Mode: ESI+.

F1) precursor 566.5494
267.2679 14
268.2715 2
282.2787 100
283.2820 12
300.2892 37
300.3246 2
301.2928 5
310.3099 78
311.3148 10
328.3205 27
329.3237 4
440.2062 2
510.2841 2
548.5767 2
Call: Unknown. It comes off at 62.5 min.

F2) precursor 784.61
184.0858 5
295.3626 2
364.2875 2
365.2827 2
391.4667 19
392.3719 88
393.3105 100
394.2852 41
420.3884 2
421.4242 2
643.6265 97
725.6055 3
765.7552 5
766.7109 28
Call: Best ion formula, uncertain: C45H85NO7P+. The selected precursor is its M+2 isotope peak. It comes off at 62.8 min.

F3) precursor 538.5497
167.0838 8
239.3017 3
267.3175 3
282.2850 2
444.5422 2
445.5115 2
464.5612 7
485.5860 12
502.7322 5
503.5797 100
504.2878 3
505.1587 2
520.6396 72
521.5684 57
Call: Reads as inorganic or metal-containing ion. A better scan would help confirm this. It comes off at 63.1 min.

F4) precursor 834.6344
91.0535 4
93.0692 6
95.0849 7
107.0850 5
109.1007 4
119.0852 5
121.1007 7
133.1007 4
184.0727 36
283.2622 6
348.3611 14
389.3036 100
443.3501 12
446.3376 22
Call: By mass alone: 121.1007 C9H13+, 95.0849 C7H11+, 93.0692 C7H9+. It comes off at 63.6 min.

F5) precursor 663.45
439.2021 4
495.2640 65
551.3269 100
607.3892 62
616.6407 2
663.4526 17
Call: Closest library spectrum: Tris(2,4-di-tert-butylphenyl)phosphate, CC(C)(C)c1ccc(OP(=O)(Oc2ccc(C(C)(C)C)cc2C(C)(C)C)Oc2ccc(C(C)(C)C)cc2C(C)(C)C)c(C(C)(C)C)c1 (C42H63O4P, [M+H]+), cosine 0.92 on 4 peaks; too weak to name it. It comes off at 63.7 min.

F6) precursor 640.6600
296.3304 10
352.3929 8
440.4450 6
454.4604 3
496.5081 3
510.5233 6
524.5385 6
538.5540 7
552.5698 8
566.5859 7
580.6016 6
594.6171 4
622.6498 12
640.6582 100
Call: No annotation. It comes off at 63.9 min.

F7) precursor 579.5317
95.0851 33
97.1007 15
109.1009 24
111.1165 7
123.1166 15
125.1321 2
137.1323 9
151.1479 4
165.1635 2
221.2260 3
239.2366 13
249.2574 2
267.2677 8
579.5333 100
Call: By mass alone: 165.1635 C12H21+, 151.1479 C11H19+, 137.1323 C10H17+, 125.1321 C9H17+, 123.1166 C9H15+, 111.1165 C8H15+, 109.1009 C8H13+, 97.1007 C7H13+, 95.0851 C7H11+. It comes off at 64.2 min.

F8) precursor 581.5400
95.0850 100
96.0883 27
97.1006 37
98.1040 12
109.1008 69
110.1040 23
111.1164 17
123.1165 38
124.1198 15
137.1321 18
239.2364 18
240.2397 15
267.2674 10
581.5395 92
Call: Best ion formula, uncertain: C37H71O4+. The selected precursor is its M+2 isotope peak. It comes off at 64.3 min.

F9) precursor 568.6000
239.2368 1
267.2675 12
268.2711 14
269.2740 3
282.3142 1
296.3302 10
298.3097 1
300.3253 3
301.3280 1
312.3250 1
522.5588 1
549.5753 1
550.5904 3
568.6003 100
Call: Unassigned. It comes off at 64.4 min.

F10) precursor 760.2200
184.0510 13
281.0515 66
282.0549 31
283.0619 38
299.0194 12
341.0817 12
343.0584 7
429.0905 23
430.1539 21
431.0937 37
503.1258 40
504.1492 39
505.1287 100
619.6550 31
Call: Reads as siloxane background ion. A better scan would help confirm this. It comes off at 64.4 min.

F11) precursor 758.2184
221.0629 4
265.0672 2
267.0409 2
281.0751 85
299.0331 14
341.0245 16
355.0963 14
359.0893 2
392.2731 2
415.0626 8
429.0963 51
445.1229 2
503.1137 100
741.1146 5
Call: Reads as siloxane background ion. A better scan would help confirm this. It comes off at 64.5 min.

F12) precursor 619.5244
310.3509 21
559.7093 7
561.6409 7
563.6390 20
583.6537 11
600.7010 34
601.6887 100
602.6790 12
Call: Reads as inorganic or metal-containing ion. It comes off at 64.5 min.

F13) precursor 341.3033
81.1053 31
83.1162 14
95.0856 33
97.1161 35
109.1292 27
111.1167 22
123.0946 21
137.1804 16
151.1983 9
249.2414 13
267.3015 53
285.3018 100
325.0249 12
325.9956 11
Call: By mass alone: 111.1167 C8H15+, 95.0856 C7H11+. It comes off at 64.5 min.

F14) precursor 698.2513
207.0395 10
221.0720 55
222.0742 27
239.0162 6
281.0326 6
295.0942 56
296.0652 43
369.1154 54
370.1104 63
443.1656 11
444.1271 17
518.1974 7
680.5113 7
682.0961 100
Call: Reads as siloxane background ion. A better scan would help confirm this. It comes off at 64.6 min.

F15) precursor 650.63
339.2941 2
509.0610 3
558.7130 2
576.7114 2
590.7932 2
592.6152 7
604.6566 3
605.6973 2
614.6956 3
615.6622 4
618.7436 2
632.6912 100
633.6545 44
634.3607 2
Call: Reads as inorganic or metal-containing ion. It comes off at 64.8 min.

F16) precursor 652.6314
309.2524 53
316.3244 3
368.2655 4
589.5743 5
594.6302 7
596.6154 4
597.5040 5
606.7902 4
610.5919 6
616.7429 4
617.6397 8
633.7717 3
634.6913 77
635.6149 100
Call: Reads as inorganic or metal-containing ion. It comes off at 64.8 min.

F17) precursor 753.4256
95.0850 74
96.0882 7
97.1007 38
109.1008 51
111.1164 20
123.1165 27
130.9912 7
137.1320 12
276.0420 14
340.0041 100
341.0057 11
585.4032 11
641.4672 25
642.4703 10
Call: By mass alone: 137.1320 C10H17+, 123.1165 C9H15+, 111.1164 C8H15+, 109.1008 C8H13+, 97.1007 C7H13+, 95.0850 C7H11+. It comes off at 64.9 min.

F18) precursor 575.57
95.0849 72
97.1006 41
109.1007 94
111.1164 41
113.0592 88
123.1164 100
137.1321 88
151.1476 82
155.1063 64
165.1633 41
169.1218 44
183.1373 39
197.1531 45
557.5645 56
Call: By mass alone: 169.1218 C10H17O2+, 165.1633 C12H21+, 155.1063 C9H15O2+, 151.1476 C11H19+, 137.1321 C10H17+, 123.1164 C9H15+, 113.0592 C6H9O2+, 111.1164 C8H15+, 109.1007 C8H13+, 97.1006 C7H13+, 95.0849 C7H11+. It comes off at 65.2 min.

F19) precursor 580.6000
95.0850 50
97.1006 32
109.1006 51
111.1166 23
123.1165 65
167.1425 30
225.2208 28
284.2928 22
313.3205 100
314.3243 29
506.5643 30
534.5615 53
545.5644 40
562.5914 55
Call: By mass alone: 167.1425 C11H19O+, 123.1165 C9H15+, 111.1166 C8H15+, 109.1006 C8H13+, 97.1006 C7H13+, 95.0850 C7H11+. It comes off at 65.3 min.

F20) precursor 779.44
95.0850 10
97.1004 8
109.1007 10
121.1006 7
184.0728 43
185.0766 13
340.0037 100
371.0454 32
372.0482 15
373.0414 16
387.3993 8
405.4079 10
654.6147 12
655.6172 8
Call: By mass alone: 121.1006 C9H13+, 109.1007 C8H13+, 97.1004 C7H13+, 95.0850 C7H11+. It comes off at 65.5 min.

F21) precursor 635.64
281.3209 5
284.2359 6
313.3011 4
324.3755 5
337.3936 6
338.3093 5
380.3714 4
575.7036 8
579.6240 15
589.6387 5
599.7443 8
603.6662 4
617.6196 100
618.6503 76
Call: Reads as inorganic or metal-containing ion. It comes off at 65.9 min.

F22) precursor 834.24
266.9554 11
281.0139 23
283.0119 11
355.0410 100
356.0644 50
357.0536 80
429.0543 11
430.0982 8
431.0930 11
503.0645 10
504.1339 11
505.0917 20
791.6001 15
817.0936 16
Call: Reads as siloxane background ion. A better scan would help confirm this. It comes off at 66.0 min.

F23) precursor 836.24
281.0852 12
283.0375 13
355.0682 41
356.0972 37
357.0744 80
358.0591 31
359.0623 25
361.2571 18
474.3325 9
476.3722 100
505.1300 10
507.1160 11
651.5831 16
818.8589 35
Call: Best ion formula, uncertain: C40H44NaO18+. The selected precursor is its M+1 isotope peak. It comes off at 66.1 min.

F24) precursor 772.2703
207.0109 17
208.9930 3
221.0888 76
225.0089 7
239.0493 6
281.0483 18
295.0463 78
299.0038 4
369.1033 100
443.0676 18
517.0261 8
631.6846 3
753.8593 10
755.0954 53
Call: Reads as siloxane background ion. A better scan would help confirm this. It comes off at 66.2 min.

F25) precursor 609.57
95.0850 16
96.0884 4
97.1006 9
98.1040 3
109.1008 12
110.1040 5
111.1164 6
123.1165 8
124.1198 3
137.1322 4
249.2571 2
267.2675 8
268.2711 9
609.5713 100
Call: Best ion formula, uncertain: C39H75O4+. It comes off at 66.2 min.

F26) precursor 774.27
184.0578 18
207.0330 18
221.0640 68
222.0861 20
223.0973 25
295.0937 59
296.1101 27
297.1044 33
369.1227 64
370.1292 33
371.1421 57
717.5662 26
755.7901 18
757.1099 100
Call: Reads as siloxane background ion. A better scan would help confirm this. It comes off at 66.2 min.

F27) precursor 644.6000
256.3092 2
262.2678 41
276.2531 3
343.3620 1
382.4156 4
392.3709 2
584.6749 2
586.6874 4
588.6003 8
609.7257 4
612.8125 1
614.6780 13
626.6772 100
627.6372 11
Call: Reads as inorganic or metal-containing ion. It comes off at 66.2 min.

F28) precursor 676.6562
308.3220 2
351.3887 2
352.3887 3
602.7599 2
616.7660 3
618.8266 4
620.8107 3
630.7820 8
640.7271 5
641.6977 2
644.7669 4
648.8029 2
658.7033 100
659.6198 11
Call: Reads as inorganic or metal-containing ion. It comes off at 66.5 min.

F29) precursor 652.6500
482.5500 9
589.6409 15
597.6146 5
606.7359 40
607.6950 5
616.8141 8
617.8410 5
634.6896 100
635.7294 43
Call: Reads as inorganic or metal-containing ion. It comes off at 66.6 min.

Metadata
Organism or sample type: Homo sapiens
Mass spectrometer: LTQ Orbitrap Velos
Material: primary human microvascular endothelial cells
Extract: MPLEx chloroform phase (lipids)
Time: 24 h
Treatment: icMERS-CoV infection
Method: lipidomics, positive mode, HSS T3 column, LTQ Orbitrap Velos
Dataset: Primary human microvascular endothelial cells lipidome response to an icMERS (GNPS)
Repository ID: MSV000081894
